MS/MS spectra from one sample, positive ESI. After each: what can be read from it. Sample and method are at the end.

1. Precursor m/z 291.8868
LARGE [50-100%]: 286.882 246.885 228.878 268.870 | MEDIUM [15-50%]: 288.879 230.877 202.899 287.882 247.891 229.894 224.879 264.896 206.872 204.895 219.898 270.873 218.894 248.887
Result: Likely inorganic or metal-containing ion. (p = 0.80). It comes off at 660 s.

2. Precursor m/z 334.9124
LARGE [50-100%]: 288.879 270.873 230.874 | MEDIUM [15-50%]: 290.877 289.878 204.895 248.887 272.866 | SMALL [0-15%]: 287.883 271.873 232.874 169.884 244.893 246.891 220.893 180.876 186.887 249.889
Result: Likely inorganic or metal-containing ion. (p = 0.80). It comes off at 660 s.

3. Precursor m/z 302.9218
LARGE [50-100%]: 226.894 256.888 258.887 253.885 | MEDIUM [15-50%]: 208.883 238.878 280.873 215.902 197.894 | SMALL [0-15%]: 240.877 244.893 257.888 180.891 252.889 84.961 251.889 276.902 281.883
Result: Likely inorganic or metal-containing ion. (p = 0.80). It comes off at 660 s.

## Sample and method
Source: Homo sapiens
MS platform: Q Exactive
Study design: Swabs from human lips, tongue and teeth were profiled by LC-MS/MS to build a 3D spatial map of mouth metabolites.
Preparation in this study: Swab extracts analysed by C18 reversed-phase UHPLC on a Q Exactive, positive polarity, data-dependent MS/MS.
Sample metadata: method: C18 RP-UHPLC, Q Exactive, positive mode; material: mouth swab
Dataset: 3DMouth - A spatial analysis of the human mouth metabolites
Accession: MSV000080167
